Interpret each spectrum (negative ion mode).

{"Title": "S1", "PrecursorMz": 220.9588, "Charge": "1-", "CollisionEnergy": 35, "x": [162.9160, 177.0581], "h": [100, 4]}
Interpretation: Best ion formula, uncertain: C8H5Cl2O3-. The selected precursor is its M+2 isotope peak. It comes off at 28.2 min.

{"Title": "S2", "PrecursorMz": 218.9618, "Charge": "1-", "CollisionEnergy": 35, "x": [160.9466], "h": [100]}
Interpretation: Best ion formula, uncertain: C8H5Cl2O3-. This scan alone may not settle the call. Much of the strong signal is not assigned to this ion. It comes off at 28.2 min.

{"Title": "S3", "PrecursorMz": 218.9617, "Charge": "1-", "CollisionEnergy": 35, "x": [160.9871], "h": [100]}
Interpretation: Best ion formula, uncertain: C8H5Cl2O3-. This scan alone may not settle the call. Much of the strong signal is not assigned to this ion. It comes off at 28.2 min.

{"Title": "S4", "PrecursorMz": 348.1016, "Charge": "1-", "CollisionEnergy": 35, "x": [207.0602, 304.0686], "h": [100, 81], "ann": ["C10H11N2OS-", ""]}
Interpretation: [M-H]- of C16H19N3O4S; a weak lead is Ampicillin, CC1(C)SC2C(NC(=O)C(N)c3ccccc3)C(=O)N2C1C(=O)O or something close to it. This scan alone may not settle the call. Confidence 0.56. It comes off at 28.3 min.
Possible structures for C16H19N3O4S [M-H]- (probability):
  Ampicillin, CC1(C)SC2C(NC(=O)C(N)c3ccccc3)C(=O)N2C1C(=O)O: 0.56
  CC1(C)SC2CN(NC(=O)Cc3ccccc3)C(=O)N2C1C(=O)O: 0.06
  Penicillin T, CC1(C)SC2C(NC(=O)Cc3ccc(N)cc3)C(=O)N2C1C(=O)O: 0.06
  cephradine, CC1=C(C(=O)O)N2C(=O)C(NC(=O)C(N)C3=CCC=CC3)C2SC1: 0.04
  other: 0.28

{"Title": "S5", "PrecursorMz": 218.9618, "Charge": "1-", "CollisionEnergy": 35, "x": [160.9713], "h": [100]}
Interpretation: Best ion formula, uncertain: C8H5Cl2O3-. Much of the strong signal is not assigned to this ion. It comes off at 28.3 min.

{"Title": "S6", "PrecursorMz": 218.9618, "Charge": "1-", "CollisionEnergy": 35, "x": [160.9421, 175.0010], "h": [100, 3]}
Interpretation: The ion is C8H5Cl2O3-. This scan alone may not settle the call. Much of the strong signal is not assigned to this ion. It comes off at 28.3 min.

{"Title": "S7", "PrecursorMz": 348.1013, "Charge": "1-", "CollisionEnergy": 35, "x": [207.0268, 304.1123], "h": [100, 84], "ann": ["", "C15H18N3O2S- loss of CO2"]}
Interpretation: Best ion formula, uncertain: C16H18N3O4S-. Confidence 0.51. It comes off at 28.2 min.
Possible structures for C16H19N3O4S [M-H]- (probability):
  2-[4-(quinolin-3-ylsulfonylamino)piperidin-1-yl]acetic acid, O=C(O)CN1CCC(NS(=O)(=O)c2cnc3ccccc3c2)CC1: 0.06
  NC(C(=O)O)C1CCN(S(=O)(=O)c2cccc3cnccc23)CC1 (in silico): 0.05
  other: 0.89

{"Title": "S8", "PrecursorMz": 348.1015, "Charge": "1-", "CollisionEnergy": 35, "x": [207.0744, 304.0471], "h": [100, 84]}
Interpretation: Best ion formula, uncertain: C16H18N3O4S-. This scan alone may not settle the call. Much of the strong signal is not assigned to this ion. It comes off at 28.3 min.

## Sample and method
Listed for the study as a whole: Jatropha curcas, blank sample
Mass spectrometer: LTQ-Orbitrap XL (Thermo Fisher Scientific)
Sample: organism: Jatropha curcas; dev stage: stage 3; tissue: fruit
Study: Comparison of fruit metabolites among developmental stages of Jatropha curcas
